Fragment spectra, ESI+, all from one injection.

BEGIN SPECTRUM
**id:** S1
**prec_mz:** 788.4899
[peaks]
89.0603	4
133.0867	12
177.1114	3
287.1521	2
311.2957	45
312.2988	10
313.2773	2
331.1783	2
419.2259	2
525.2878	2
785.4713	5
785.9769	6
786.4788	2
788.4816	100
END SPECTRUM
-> Small ions: 133.0867 C6H13O3+, 89.0603 C4H9O2+. Commonly read as 133.0867 (polyethylene glycol unit), though other structures fit. No formula scored well. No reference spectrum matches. Retention 481 s.

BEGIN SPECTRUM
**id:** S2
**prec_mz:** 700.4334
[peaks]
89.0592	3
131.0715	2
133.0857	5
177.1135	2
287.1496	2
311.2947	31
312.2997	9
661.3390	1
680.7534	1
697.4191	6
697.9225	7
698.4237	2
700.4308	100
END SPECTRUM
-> Small ions: 131.0715 C6H11O3+. No formula scored well. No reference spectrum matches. Retention 482 s.

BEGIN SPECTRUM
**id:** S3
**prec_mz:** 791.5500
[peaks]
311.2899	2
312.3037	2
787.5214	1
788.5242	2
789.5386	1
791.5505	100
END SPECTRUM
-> The ion is C40H80NaO13+. This ion alone may not settle the call. Retention 535 s.

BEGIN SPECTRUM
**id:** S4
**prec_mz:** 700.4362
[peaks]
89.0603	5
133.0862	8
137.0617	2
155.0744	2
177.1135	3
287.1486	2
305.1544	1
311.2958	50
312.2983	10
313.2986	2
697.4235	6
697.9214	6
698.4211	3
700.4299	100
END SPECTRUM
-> Small ions: 89.0603 C4H9O2+. No formula scored well. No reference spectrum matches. Retention 487 s.

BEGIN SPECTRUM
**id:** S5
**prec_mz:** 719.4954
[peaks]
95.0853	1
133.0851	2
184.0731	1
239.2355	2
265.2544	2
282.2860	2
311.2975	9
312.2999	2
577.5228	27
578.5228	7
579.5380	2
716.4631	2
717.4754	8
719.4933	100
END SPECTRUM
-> Tentative composition C36H72NaO12+. This ion alone may not settle the call. Retention 499 s.

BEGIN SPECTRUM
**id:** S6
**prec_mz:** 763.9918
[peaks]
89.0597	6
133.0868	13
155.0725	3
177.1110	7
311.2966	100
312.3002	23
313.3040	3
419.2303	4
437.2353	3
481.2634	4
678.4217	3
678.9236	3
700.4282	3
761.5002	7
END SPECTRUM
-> Small ions: 133.0868 C6H13O3+, 89.0597 C4H9O2+. No formula scored well. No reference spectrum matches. Retention 490 s.

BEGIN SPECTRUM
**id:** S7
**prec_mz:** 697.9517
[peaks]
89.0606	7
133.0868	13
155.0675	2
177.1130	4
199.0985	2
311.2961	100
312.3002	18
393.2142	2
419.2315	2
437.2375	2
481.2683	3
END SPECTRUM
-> Small ions: 133.0868 C6H13O3+, 89.0606 C4H9O2+. No formula scored well. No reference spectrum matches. Retention 490 s.

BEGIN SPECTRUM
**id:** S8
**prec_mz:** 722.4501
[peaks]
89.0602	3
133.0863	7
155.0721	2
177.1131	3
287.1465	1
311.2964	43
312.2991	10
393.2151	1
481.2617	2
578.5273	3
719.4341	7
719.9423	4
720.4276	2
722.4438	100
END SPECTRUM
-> Small ions: 133.0863 C6H13O3+, 89.0602 C4H9O2+. Commonly read as 133.0863 (polyethylene glycol unit), though other structures fit. No formula scored well. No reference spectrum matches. Retention 486 s.

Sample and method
Organism: Leptospira
Instrument: maXis
Study design: Three Leptospira strains were grown in two media, a minimal medium and a medium with vitamin B12, to compare their metabolite profiles. Blanks and standard mixes were run alongside the cultures.
Strain: Paris
Method: C18 LC-MS/MS positive mode, maXis
Medium: minimal medium
Project: Leptospira-media-test
Tags: Leptospira media
MassIVE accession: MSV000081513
